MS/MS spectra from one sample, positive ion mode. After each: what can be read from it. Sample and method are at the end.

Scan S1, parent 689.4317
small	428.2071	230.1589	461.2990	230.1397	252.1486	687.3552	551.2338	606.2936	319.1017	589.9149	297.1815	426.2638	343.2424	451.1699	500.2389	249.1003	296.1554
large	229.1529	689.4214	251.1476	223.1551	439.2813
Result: Likely formula C34H56N8O7 ([M+H]+, ion C34H57N8O7+). A better scan would help confirm this. Observed at 196 s.
Fragment ions: m/z 249.1003 C16H13N2O+; m/z 296.1554 C9H22N5O6+; m/z 451.1699 C17H23N8O7+; m/z 500.2389 C26H34N3O7+
Structure candidates for C34H56N8O7 [M+H]+, most likely first: CC(C)CC(NC(=O)C1CCCN1C(=O)C(CC(C)C)NC(=O)C1CCCN1C(=O)C(CC(C)C)NC(=O)C(N)Cc1cnc[nH]1)C(=O)O, p=0.22; something else, p=0.78

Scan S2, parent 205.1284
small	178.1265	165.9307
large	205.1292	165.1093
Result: Tentative composition C10H18N2NaO+. A better scan would help confirm this. Observed at 198 s.

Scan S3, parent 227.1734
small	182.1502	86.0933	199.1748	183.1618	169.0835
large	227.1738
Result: Tentative composition C12H23N2O2+. A better scan would help confirm this. Observed at 200 s.

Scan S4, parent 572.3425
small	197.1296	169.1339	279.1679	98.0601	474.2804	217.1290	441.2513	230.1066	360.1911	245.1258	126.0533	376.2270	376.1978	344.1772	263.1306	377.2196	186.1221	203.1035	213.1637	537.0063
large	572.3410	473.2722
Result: Tentative composition C30H46N5O6+. Observed at 204 s.
Fragment ions: m/z 98.0601 C5H8NO+; m/z 169.1339 C9H17N2O+; m/z 186.1221 C8H16N3O2+; m/z 203.1035 C8H15N2O4+; m/z 213.1637 C16H21+; m/z 217.1290 C8H17N4O3+; m/z 263.1306 C16H15N4+; m/z 344.1772 C15H26N3O6+; m/z 360.1911 C19H26N3O4+; m/z 376.1978 C18H26N5O4+; m/z 376.2270 C25H30NO2+; m/z 473.2722 C25H37N4O5+; m/z 572.3410 C30H46N5O6+ precursor
Structure candidates for C30H45N5O6 [M+H]+, most likely first: CC(C)CC(NC(=O)C(Cc1ccccc1)NC(=O)C1CCCN1C(=O)C1CCCN1C(=O)C(N)C(C)C)C(=O)O, p=0.33; something else, p=0.67

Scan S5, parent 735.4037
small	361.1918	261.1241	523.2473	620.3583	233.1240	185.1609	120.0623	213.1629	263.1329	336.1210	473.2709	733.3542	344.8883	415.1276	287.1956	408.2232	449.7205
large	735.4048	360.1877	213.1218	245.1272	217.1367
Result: [M+H]+ of C39H54N6O8; a weak lead is CC(C)CC(N)C(=O)NC(C(=O)NC(Cc1ccc(O)cc1)C(=O)N1CCCC1C(=O)NC(Cc1ccccc1)C(=O)N1CCCC1C(=O)O)C(C)C or something close to it. Class: Polypeptides. A better scan would help confirm this. Observed at 209 s.
Fragment ions: m/z 213.1218 C10H17N2O3+; m/z 213.1629 C16H21+; m/z 233.1240 C8H17N4O4+; m/z 245.1272 C14H17N2O2+; m/z 263.1329 C9H19N4O5+; m/z 735.4048 C39H55N6O8+ precursor
Structure candidates for C39H54N6O8 [M+H]+, most likely first: CC(C)CC(N)C(=O)NC(C(=O)NC(Cc1ccc(O)cc1)C(=O)N1CCCC1C(=O)NC(Cc1ccccc1)C(=O)N1CCCC1C(=O)O)C(C)C, p=0.31; something else, p=0.69

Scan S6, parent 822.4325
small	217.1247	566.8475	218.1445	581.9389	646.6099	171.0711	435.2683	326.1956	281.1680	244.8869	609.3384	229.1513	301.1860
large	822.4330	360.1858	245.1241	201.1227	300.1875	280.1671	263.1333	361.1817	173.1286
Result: Likely formula C42H59N7O10 ([M+H]+, ion C42H60N7O10+). A better scan would help confirm this. Observed at 211 s.
Fragment ions: m/z 173.1286 C8H17N2O2+; m/z 201.1227 C9H17N2O3+; m/z 245.1241 C9H17N4O4+; m/z 263.1333 C9H19N4O5+; m/z 301.1860 C13H25N4O4+; m/z 822.4330 C42H60N7O10+ precursor

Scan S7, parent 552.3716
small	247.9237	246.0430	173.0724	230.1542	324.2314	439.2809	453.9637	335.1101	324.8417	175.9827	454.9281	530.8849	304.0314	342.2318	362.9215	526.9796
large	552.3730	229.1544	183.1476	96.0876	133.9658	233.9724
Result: Tentative composition C28H50N5O6+. A better scan would help confirm this. Observed at 213 s.

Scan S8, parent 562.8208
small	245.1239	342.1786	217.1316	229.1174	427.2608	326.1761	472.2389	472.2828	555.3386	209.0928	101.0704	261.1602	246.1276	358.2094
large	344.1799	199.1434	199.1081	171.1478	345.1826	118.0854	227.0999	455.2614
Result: By mass alone: 118.0854 C5H12NO2+, 101.0704 C4H9N2O+. No confident formula. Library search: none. Observed at 214 s.

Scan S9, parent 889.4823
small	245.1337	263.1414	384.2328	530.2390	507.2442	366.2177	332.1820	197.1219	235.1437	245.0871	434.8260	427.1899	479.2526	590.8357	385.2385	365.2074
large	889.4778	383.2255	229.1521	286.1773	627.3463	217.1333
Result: [M+H]+ of C46H64N8O10; a weak lead is CCC(C)C(NC(=O)C1CCCN1C(=O)CNC(=O)C1CCCN1C(=O)C(Cc1ccccc1)NC(=O)C1CCCN1C(=O)C(Cc1ccc(O)cc1)NC(=O)C(N)C(C)C)C(=O)O or something close to it. Class: Carboxylic acids and derivatives. A better scan would help confirm this. Observed at 214 s.
Fragment ions: m/z 217.1333 C13H17N2O+; m/z 235.1437 C13H19N2O2+; m/z 263.1414 C19H19O+; m/z 889.4778 C46H65N8O10+ precursor
Structure candidates for C46H64N8O10 [M+H]+, most likely first: CCC(C)C(NC(=O)C1CCCN1C(=O)CNC(=O)C1CCCN1C(=O)C(Cc1ccccc1)NC(=O)C1CCCN1C(=O)C(Cc1ccc(O)cc1)NC(=O)C(N)C(C)C)C(=O)O, p=0.34; something else, p=0.66

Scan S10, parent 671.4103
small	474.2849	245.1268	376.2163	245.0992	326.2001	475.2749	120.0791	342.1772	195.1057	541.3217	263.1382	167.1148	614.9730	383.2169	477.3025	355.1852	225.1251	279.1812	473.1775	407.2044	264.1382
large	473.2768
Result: Likely formula C35H54N6O7 ([M+H]+, ion C35H55N6O7+). A better scan would help confirm this. Observed at 220 s.
Fragment ions: m/z 120.0791 C8H10N+; m/z 167.1148 C4H15N4O3+; m/z 245.1268 C14H17N2O2+; m/z 263.1382 C14H19N2O3+; m/z 264.1382 C18H18NO+; m/z 376.2163 C15H30N5O6+; m/z 473.1775 C21H25N6O7+; m/z 473.2768 C25H37N4O5+; m/z 474.2849 C27H40NO6+; m/z 475.2749 C26H39N2O6+
Structure candidates for C35H54N6O7 [M+H]+, most likely first: CC(C)CC(NC(=O)C(Cc1ccccc1)NC(=O)C1CCCN1C(=O)C1CCCN1C(=O)C(NC(=O)C(N)C(C)C)C(C)C)C(=O)O, p=0.41; CCC(C)C(NC(=O)C(Cc1ccccc1)NC(=O)C1CCCN1C(=O)C1CCCN1C(=O)C(NC(=O)C(N)C(C)C)C(C)C)C(=O)O (in silico), p=0.04; something else, p=0.55

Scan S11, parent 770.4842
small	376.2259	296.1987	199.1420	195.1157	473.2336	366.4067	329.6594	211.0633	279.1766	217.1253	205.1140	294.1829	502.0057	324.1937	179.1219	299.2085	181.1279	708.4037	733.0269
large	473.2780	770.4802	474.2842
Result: Likely formula C40H63N7O8 ([M+H]+, ion C40H64N7O8+). Class: Polypeptides. A better scan would help confirm this. Observed at 226 s.
Fragment ions: m/z 181.1279 C5H17N4O3+; m/z 195.1157 C15H15+; m/z 366.4067 C25H52N+; m/z 708.4037 C37H54N7O7+; m/z 770.4802 C40H64N7O8+ precursor
Structure candidates for C40H63N7O8 [M+H]+, most likely first: CC(C)CC(NC(=O)C(Cc1ccccc1)NC(=O)C1CCCN1C(=O)C1CCCN1C(=O)C(NC(=O)C(NC(=O)C(N)C(C)C)C(C)C)C(C)C)C(=O)O (in silico), p=0.13; something else, p=0.87

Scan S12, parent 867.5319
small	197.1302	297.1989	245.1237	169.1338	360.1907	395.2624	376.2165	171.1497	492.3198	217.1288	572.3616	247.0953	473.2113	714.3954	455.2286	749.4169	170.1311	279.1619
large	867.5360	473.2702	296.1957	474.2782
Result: Likely formula C45H70N8O9 ([M+H]+, ion C45H71N8O9+). A better scan would help confirm this. Observed at 232 s.
Fragment ions: m/z 169.1338 C9H17N2O+; m/z 171.1497 C9H19N2O+; m/z 197.1302 C15H17+; m/z 217.1288 C8H17N4O3+; m/z 279.1619 C17H19N4+; m/z 296.1957 C15H26N3O3+; m/z 867.5360 C45H71N8O9+ precursor

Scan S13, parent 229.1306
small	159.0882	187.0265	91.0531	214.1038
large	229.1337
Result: Composition C14H17N2O+; not identified further. A better scan would help confirm this. Observed at 243 s.

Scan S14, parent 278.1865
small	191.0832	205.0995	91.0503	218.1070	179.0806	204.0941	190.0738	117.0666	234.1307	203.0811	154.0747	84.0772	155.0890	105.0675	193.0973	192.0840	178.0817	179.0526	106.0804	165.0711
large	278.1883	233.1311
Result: Tentative composition C20H24N+. A better scan would help confirm this. Observed at 244 s.
Fragment ions: m/z 165.0711 C13H9+; m/z 191.0832 C15H11+; m/z 205.0995 C16H13+; m/z 233.1311 C18H17+; m/z 278.1883 C20H24N+ precursor

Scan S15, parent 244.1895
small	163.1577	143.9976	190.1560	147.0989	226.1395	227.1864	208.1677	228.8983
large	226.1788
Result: Tentative composition C13H26NO3+. Observed at 244 s.
Fragment ions: m/z 208.1677 C13H22NO+; m/z 226.1788 C13H24NO2+

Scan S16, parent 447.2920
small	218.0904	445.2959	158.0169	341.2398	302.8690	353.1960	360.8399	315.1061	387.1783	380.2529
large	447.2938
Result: Tentative composition C21H44NaO8+. This ion alone may not settle the call. Observed at 244 s.

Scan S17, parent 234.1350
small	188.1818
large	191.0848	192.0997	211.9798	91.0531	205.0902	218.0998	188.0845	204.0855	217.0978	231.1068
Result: Tentative composition C18H17+. What was isolated is the M+1 isotope of that ion. Observed at 246 s.

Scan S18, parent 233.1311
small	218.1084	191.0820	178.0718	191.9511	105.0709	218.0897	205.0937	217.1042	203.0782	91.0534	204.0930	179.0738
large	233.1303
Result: Composition C18H17+; not identified further. A better scan would help confirm this. Observed at 246 s.

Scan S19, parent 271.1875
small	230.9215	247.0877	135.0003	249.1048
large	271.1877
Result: Composition C13H28NaO4+; not identified further. This ion alone may not settle the call. Observed at 266 s.

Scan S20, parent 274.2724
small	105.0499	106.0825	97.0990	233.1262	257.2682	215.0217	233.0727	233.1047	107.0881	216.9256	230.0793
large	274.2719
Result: Tentative composition C16H36NO2+. A better scan would help confirm this. Observed at 284 s.

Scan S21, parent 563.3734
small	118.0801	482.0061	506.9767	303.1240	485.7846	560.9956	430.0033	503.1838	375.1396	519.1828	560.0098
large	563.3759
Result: Tentative composition C27H56NaO10+. This ion alone may not settle the call. Observed at 284 s.

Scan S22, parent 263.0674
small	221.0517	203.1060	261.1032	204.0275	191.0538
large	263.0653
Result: Composition C15H12NaO3+; not identified further. This ion alone may not settle the call. Observed at 287 s.

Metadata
Sample origin: Staphylococcus aureus
Acquired on: maXis
Material: bacterial isolate extract
Extract: ethyl acetate/methanol 50/50, SPE Oasis HLB
Clinical group: atopic dermatitis
Title: Staphylococcus aureus with Solid Phase Extraction
Tags: metabolomics, LC-MS
